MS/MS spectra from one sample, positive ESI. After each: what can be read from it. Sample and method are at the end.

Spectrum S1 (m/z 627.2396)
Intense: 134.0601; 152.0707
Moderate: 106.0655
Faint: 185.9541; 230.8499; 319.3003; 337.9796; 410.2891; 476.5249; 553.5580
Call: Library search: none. No formula scored well. Low-mass fragments fit 152.0707 C8H10NO2+, 134.0601 C8H8NO+, 106.0655 C7H8N+. Elutes at 125 s.

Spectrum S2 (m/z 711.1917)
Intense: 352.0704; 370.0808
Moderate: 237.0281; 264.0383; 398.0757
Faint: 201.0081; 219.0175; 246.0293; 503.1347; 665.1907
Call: Composition C35H35O16+; not identified further. This scan alone may not settle the call. Elutes at 126 s.

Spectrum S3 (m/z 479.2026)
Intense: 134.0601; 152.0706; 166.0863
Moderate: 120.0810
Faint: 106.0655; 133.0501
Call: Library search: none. Ranked ion formulas (unconfirmed): C23H31N2O9+ (score 0.83, explains 89%). Under C23H31N2O9+: fragments: 166.0863 C9H12NO2+, 152.0706 C8H10NO2+, 134.0601 C8H8NO+, 120.0810 C8H10N+, 106.0655 C7H8N+. Elutes at 126 s.

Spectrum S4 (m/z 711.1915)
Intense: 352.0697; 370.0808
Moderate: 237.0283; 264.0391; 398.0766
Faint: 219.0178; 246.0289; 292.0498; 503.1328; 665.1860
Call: Ion formula probably C35H35O16+. This scan alone may not settle the call. Elutes at 127 s.

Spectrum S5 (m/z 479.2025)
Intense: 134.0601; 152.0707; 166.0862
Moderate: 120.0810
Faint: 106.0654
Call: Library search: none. Ranked ion formulas (unconfirmed): C23H31N2O9+ (score 0.78, explains 91%). Under C23H31N2O9+: assigned ions: 166.0862 C9H12NO2+, 152.0707 C8H10NO2+, 134.0601 C8H8NO+, 120.0810 C8H10N+, 106.0654 C7H8N+. Elutes at 127 s.

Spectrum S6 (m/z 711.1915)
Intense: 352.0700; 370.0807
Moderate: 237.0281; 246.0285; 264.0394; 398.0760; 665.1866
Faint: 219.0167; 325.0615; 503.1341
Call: Ion formula probably C35H35O16+. This scan alone may not settle the call. Elutes at 128 s.

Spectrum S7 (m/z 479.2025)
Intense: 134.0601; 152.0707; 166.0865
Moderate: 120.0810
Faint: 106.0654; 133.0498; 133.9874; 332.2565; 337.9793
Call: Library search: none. Ranked ion formulas (unconfirmed): C23H31N2O9+ (score 0.74, explains 88%). Under C23H31N2O9+: peaks explained: 166.0865 C9H12NO2+, 152.0707 C8H10NO2+, 134.0601 C8H8NO+, 120.0810 C8H10N+, 106.0654 C7H8N+. Elutes at 128 s.

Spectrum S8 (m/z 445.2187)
Intense: 134.0601 [C8H8NO+]; 152.0706 [C8H10NO2+]
Moderate: 86.0969 [C5H12N+]; 132.1020 [C6H14NO2+]
Faint: 106.0654 [C7H8N+]
Call: Ion formula probably C20H33N2O9+. This ion alone may not settle the call. Elutes at 134 s.

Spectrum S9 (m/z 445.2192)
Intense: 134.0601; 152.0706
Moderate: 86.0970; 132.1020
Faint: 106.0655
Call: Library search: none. Ranked ion formulas (unconfirmed): C21H37N2O4S2+ (score 0.15, explains 100%). Low-mass fragments fit 152.0706 C8H10NO2+, 132.1020 C6H14NO2+, 106.0655 C7H8N+, 86.0970 C5H12N+. Elutes at 135 s.

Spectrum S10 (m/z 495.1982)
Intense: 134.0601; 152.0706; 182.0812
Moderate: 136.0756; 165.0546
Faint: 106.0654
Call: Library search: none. Ranked ion formulas (unconfirmed): C23H31N2O10+ (score 0.28, explains 100%). Low-mass fragments fit 152.0706 C8H10NO2+, 136.0756 C8H10NO+, 134.0601 C8H8NO+, 106.0654 C7H8N+. Often a marker: 136.0756 (tyrosine immonium); isomers are possible. Elutes at 135 s.

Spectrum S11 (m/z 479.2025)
Intense: 134.0601 [C8H8NO+]; 152.0706 [C8H10NO2+]; 166.0862 [C9H12NO2+]
Moderate: 120.0810 [C8H10N+]
Faint: 106.0654 [C7H8N+]; 337.9377; 337.9712
Call: Ion formula probably C23H31N2O9+. This ion alone may not settle the call. Elutes at 136 s.

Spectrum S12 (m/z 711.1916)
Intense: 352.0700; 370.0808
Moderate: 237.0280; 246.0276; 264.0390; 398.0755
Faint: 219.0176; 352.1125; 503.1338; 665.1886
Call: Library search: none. Ranked ion formulas (unconfirmed): C34H32N4NaO12+ (score 0.14, explains 93%). Elutes at 136 s.

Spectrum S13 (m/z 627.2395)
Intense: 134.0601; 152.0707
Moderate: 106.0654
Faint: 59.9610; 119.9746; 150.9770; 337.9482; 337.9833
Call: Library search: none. No formula scored well. Low-mass fragments fit 152.0707 C8H10NO2+, 106.0654 C7H8N+. Elutes at 136 s.

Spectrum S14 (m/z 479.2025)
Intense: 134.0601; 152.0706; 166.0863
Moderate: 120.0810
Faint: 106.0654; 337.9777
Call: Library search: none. Ranked ion formulas (unconfirmed): C23H31N2O9+ (score 0.74, explains 82%). Under C23H31N2O9+: assigned ions: 166.0863 C9H12NO2+, 152.0706 C8H10NO2+, 134.0601 C8H8NO+, 120.0810 C8H10N+, 106.0654 C7H8N+. Elutes at 137 s.

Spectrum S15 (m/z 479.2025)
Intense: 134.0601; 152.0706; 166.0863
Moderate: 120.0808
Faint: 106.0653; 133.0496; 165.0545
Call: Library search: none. Ranked ion formulas (unconfirmed): C23H31N2O9+ (score 0.77, explains 91%). Under C23H31N2O9+: assigned ions: 166.0863 C9H12NO2+, 152.0706 C8H10NO2+, 134.0601 C8H8NO+, 120.0808 C8H10N+, 106.0653 C7H8N+. Elutes at 138 s.

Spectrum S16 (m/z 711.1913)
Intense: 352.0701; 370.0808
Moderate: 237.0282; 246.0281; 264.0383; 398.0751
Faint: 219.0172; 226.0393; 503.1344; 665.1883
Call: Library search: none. Ranked ion formulas (unconfirmed): C34H32N4NaO12+ (score 0.19, explains 91%). Elutes at 139 s.

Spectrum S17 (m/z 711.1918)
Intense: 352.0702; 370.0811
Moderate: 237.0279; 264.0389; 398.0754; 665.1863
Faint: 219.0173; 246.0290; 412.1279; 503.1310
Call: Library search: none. Ranked ion formulas (unconfirmed): C27H39N2O18S+ (score 0.14, explains 94%). Mass differences fit CH2O2 to 665.1863. Elutes at 141 s.

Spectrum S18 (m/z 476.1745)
Intense: 134.0602 [C8H8NO+]; 152.0706 [C8H10NO2+]; 163.1228
Moderate: 106.0657 [C7H8N+]; 225.0420 [C13H7NO3+•]; 239.0951 [C15H13NO2+•]; 337.9242
Faint: 85.0287 [C4H5O2+]; 167.0560 [C5H11O6+]; 299.0639
Call: Ion formula probably C18H31NNaO12+. This ion alone may not settle the call. Elutes at 150 s.

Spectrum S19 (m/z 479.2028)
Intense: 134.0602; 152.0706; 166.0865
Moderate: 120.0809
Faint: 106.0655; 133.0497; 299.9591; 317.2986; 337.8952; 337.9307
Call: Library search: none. Ranked ion formulas (unconfirmed): C23H31N2O9+ (score 0.69, explains 80%). Under C23H31N2O9+: assigned ions: 166.0865 C9H12NO2+, 152.0706 C8H10NO2+, 134.0602 C8H8NO+, 133.0497 C5H9O4+, 120.0809 C8H10N+, 106.0655 C7H8N+. Elutes at 152 s.

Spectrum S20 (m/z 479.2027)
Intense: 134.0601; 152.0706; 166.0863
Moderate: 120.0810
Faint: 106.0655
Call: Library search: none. Ranked ion formulas (unconfirmed): C23H31N2O9+ (score 0.77, explains 100%). Under C23H31N2O9+: assigned ions: 166.0863 C9H12NO2+, 152.0706 C8H10NO2+, 134.0601 C8H8NO+, 120.0810 C8H10N+, 106.0655 C7H8N+. Elutes at 152 s.

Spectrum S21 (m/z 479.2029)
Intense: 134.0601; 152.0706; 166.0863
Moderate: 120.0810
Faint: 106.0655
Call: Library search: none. Ranked ion formulas (unconfirmed): C23H31N2O9+ (score 0.74, explains 100%). If right, neutral C23H30N2O9, [M+H]+. Under C23H31N2O9+: main product ions: 166.0863 C9H12NO2+, 152.0706 C8H10NO2+, 134.0601 C8H8NO+, 120.0810 C8H10N+, 106.0655 C7H8N+. Elutes at 153 s.

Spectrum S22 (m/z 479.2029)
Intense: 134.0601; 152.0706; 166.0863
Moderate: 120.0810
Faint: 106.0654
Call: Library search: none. Ranked ion formulas (unconfirmed): C23H31N2O9+ (score 0.72, explains 100%). If right, neutral C23H30N2O9, [M+H]+. Under C23H31N2O9+: main product ions: 166.0863 C9H12NO2+, 152.0706 C8H10NO2+, 134.0601 C8H8NO+, 120.0810 C8H10N+, 106.0654 C7H8N+. Elutes at 154 s.

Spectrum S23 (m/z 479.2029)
Intense: 134.0601 [C8H8NO+]; 152.0706 [C8H10NO2+]; 166.0863 [C9H12NO2+]
Moderate: 120.0809 [C8H10N+]
Faint: 106.0655 [C7H8N+]
Call: Ion formula probably C23H31N2O9+. This ion alone may not settle the call. Elutes at 154 s.

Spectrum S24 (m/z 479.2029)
Intense: 134.0601 [C8H8NO+]; 152.0706 [C8H10NO2+]; 166.0863 [C9H12NO2+]
Moderate: 120.0810 [C8H10N+]
Faint: 106.0654 [C7H8N+]
Call: Ion formula probably C23H31N2O9+. This ion alone may not settle the call. Elutes at 155 s.

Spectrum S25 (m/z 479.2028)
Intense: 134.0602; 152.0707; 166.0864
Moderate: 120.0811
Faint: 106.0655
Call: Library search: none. Ranked ion formulas (unconfirmed): C23H31N2O9+ (score 0.82, explains 89%). Under C23H31N2O9+: fragments: 166.0864 C9H12NO2+, 152.0707 C8H10NO2+, 134.0602 C8H8NO+, 120.0811 C8H10N+, 106.0655 C7H8N+. Elutes at 156 s.

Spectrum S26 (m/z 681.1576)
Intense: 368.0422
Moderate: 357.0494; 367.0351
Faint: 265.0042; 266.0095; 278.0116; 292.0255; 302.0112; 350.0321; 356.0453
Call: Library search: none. Ranked ion formulas (unconfirmed): C24H35N4O15P2+ (score 0.11, explains 84%). Elutes at 158 s.

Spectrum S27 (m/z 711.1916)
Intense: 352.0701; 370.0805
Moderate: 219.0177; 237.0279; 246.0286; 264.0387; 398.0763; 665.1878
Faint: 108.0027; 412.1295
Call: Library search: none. Ranked ion formulas (unconfirmed): C27H39N2O18S+ (score 0.13, explains 82%). Mass differences fit CH2O2 to 665.1878. Elutes at 159 s.

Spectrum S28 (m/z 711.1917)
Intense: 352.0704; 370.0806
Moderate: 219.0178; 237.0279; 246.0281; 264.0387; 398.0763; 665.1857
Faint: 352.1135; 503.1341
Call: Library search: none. Ranked ion formulas (unconfirmed): C27H39N2O18S+ (score 0.10, explains 92%). Elutes at 163 s.

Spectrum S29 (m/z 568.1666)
Intense: 133.0495 [C5H9O4+]
Moderate: 123.0442 [C7H7O2+]; 151.0603 [C5H11O5+]; 177.0186 [C9H5O4+]; 309.0605 [C14H13O8+]; 327.0706; 329.0655 [C17H13O7+]
Faint: 105.0550 [C4H9O3+]; 163.0391 [C9H7O3+]; 339.0706
Call: Ion formula probably C25H30NO14+. This scan alone may not settle the call. Elutes at 193 s.

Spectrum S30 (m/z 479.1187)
Intense: 123.0441 [C7H7O2+]; 133.0495 [C5H9O4+]
Moderate: 163.0388 [C9H7O3+]; 165.0548 [C9H9O3+]; 177.0185 [C9H5O4+]; 329.0666 [C17H13O7+]
Faint: 151.0601 [C5H11O5+]; 309.0591; 311.0541; 337.9673
Call: Ion formula probably C22H23O12+. Elutes at 195 s.

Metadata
Species: Prunus africana
MS platform: Orbitrap Fusion
Study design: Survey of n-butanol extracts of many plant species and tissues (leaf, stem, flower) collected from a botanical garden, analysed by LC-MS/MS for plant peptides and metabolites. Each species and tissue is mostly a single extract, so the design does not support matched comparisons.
Setting: botanical garden, adult live plants
Material: leaf
Title: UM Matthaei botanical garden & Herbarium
